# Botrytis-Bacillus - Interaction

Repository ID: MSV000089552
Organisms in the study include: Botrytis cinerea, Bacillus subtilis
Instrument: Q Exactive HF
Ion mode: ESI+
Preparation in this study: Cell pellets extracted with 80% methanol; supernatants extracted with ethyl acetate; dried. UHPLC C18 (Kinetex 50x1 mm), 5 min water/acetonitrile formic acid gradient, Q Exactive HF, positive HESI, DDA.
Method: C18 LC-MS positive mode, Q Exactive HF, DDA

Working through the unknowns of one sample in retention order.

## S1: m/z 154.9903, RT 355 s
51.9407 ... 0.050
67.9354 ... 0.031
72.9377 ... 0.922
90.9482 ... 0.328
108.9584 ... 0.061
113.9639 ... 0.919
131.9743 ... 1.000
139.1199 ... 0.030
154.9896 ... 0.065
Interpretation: Likely inorganic or metal-containing ion.

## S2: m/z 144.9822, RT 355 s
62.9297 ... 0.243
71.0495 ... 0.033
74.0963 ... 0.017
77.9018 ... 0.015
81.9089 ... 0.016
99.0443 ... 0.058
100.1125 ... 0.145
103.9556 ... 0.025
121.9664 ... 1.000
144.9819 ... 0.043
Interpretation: Likely inorganic or metal-containing ion.

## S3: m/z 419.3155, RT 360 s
51.0425 ... 0.042
57.0706 ... 0.479 (C4H9+)
71.0862 ... 1.000 (C5H11+)
85.1016 ... 0.515 (C6H13+)
149.0233 ... 0.957 (C8H5O3+)
217.7963 ... 0.529
217.8220 ... 0.079
303.3199 ... 0.099
334.0456 ... 0.049
Interpretation: C26H43O4+; most likely C26H42O4 as [M+H]+. No structure assigned.
Chance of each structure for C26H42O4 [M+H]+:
Diisononyl phthalate, CC(C)CCCCCCOC(=O)c1ccccc1C(=O)OCCCCCCC(C)C: 0.30
Bis(3,5,5-trimethylhexyl) phthalate, CC(CCOC(=O)c1ccccc1C(=O)OCCC(C)CC(C)(C)C)CC(C)(C)C: 0.05
bis(2,4-dimethylheptyl) benzene-1,2-dicarboxylate, CCCC(C)CC(C)COC(=O)c1ccccc1C(=O)OCC(C)CC(C)CCC: 0.03
other: 0.62

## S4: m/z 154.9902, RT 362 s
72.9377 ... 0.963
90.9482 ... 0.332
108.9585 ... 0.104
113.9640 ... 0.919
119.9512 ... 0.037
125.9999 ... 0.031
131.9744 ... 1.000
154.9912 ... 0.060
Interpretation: Likely inorganic or metal-containing ion.

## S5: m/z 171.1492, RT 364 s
55.0549 ... 0.134 (C4H7+)
72.0450 ... 0.859 (C3H6NO+ loss of C6H13N)
83.0860 ... 0.230 (C6H11+ loss of C3H8N2O)
89.0714 ... 1.000 (C3H9N2O+ loss of C6H10)
94.9285 ... 0.026
100.1125 ... 0.208 (C6H14N+ loss of C3H5NO)
119.1387 ... 0.025
171.1492 ... 0.924 (C9H19N2O+ (precursor))
Interpretation: C9H19N2O+; most likely C9H18N2O as [M+H]+. No structure assigned.
Chance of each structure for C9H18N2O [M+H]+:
3-Cyclohexyl-1,1-dimethylurea, CN(C)C(=O)NC1CCCCC1: 0.28
other: 0.72

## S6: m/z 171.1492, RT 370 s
55.0550 ... 0.095 (C4H7+)
68.0986 ... 0.036
72.0450 ... 0.947 (C3H6NO+ loss of C6H13N)
83.0861 ... 0.228 (C6H11+ loss of C3H8N2O)
89.0714 ... 1.000 (C3H9N2O+ loss of C6H10)
100.1125 ... 0.265 (C6H14N+ loss of C3H5NO)
171.1492 ... 0.891 (C9H19N2O+ (precursor))
Interpretation: C9H19N2O+; most likely C9H18N2O as [M+H]+. No structure assigned.
Chance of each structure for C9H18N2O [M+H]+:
3-Cyclohexyl-1,1-dimethylurea, CN(C)C(=O)NC1CCCCC1: 0.28
other: 0.72

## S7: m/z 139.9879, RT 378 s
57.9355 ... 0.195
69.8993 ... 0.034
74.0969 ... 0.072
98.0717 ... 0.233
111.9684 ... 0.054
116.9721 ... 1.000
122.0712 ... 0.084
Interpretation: Likely inorganic or metal-containing ion. A better scan would help confirm this.

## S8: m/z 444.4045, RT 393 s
57.0707 ... 0.101 (C4H9+)
57.9414 ... 0.062
74.0970 ... 1.000 (C4H12N+)
95.0207 ... 0.055
150.0807 ... 0.069
217.9555 ... 0.783
303.3138 ... 0.125
303.3500 ... 0.094
Interpretation: Composition C26H54NO4+; not identified further. A better scan would help confirm this.
Chance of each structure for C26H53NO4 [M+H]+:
(1-hydroxy-3-octadecoxypropan-2-yl) N-butylcarbamate, CCCCCCCCCCCCCCCCCCOCC(CO)OC(=O)NCCCC: 0.18
other: 0.82

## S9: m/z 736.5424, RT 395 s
52.0266 ... 0.061
57.0706 ... 0.143 (C4H9+)
74.0970 ... 1.000 (C4H12N+)
184.1048 ... 0.049
303.3276 ... 0.130
383.1389 ... 0.082
495.2630 ... 0.073
607.3878 ... 0.051
645.9912 ... 0.053
Interpretation: Tentative composition C51H71NNaO+. A better scan would help confirm this.

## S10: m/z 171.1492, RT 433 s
50.0598 ... 0.063
55.0548 ... 0.125 (C4H7+)
72.0449 ... 0.762 (C3H6NO+ loss of C6H13N)
83.0860 ... 0.255 (C6H11+ loss of C3H8N2O)
89.0714 ... 1.000 (C3H9N2O+ loss of C6H10)
100.1124 ... 0.264 (C6H14N+ loss of C3H5NO)
137.8595 ... 0.063
171.1492 ... 0.921 (C9H19N2O+ (precursor))
Interpretation: C9H19N2O+; most likely C9H18N2O as [M+H]+. No structure assigned.
Chance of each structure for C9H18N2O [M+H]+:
3-Cyclohexyl-1,1-dimethylurea, CN(C)C(=O)NC1CCCCC1: 0.28
other: 0.72

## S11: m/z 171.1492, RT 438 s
57.9874 ... 0.066
58.9210 ... 0.049
72.0450 ... 0.869 (C3H6NO+ loss of C6H13N)
73.9237 ... 0.049
83.0859 ... 0.220 (C6H11+ loss of C3H8N2O)
88.9339 ... 0.047
89.0715 ... 1.000 (C3H9N2O+ loss of C6H10)
100.1122 ... 0.215 (C6H14N+ loss of C3H5NO)
171.1492 ... 0.812 (C9H19N2O+ (precursor))
Interpretation: C9H19N2O+; most likely C9H18N2O as [M+H]+. No structure assigned.
Chance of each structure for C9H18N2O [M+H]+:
3-Cyclohexyl-1,1-dimethylurea, CN(C)C(=O)NC1CCCCC1: 0.27
other: 0.73

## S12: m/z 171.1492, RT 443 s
55.0548 ... 0.109 (C4H7+)
72.0450 ... 1.000 (C3H6NO+ loss of C6H13N)
83.0858 ... 0.222 (C6H11+ loss of C3H8N2O)
89.0714 ... 0.978 (C3H9N2O+ loss of C6H10)
100.1123 ... 0.210 (C6H14N+ loss of C3H5NO)
171.1489 ... 0.958 (C9H19N2O+ (precursor))
Interpretation: C9H19N2O+; most likely C9H18N2O as [M+H]+. No structure assigned.
Chance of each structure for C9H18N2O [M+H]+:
3-Cyclohexyl-1,1-dimethylurea, CN(C)C(=O)NC1CCCCC1: 0.28
other: 0.72

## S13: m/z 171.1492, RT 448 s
55.0548 ... 0.094 (C4H7+)
59.0338 ... 0.047
72.0450 ... 0.938 (C3H6NO+ loss of C6H13N)
83.0858 ... 0.233 (C6H11+ loss of C3H8N2O)
89.0714 ... 1.000 (C3H9N2O+ loss of C6H10)
100.1122 ... 0.144 (C6H14N+ loss of C3H5NO)
136.9828 ... 0.062
171.1491 ... 0.812 (C9H19N2O+ (precursor))
Interpretation: C9H19N2O+; most likely C9H18N2O as [M+H]+. No structure assigned.
Chance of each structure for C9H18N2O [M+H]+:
3-Cyclohexyl-1,1-dimethylurea, CN(C)C(=O)NC1CCCCC1: 0.28
other: 0.72

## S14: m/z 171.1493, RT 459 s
55.0550 ... 0.126 (C4H7+)
72.0450 ... 0.690 (C3H6NO+ loss of C6H13N)
83.0860 ... 0.232 (C6H11+ loss of C3H8N2O)
89.0714 ... 1.000 (C3H9N2O+ loss of C6H10)
100.1126 ... 0.204 (C6H14N+ loss of C3H5NO)
133.0004 ... 0.048
171.1490 ... 0.709 (C9H19N2O+ (precursor))
Interpretation: C9H19N2O+; most likely C9H18N2O as [M+H]+. No structure assigned.
Chance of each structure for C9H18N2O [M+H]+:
3-Cyclohexyl-1,1-dimethylurea, CN(C)C(=O)NC1CCCCC1: 0.28
other: 0.72

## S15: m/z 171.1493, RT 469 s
55.0549 ... 0.098 (C4H7+)
60.0562 ... 0.052
68.9781 ... 0.051
72.0450 ... 0.995 (C3H6NO+ loss of C6H13N)
83.0861 ... 0.212 (C6H11+ loss of C3H8N2O)
89.0714 ... 1.000 (C3H9N2O+ loss of C6H10)
100.1123 ... 0.215 (C6H14N+ loss of C3H5NO)
140.1009 ... 0.052
171.1493 ... 0.817 (C9H19N2O+ (precursor))
Interpretation: C9H19N2O+; most likely C9H18N2O as [M+H]+. No structure assigned.
Chance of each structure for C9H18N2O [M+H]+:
3-Cyclohexyl-1,1-dimethylurea, CN(C)C(=O)NC1CCCCC1: 0.28
other: 0.72
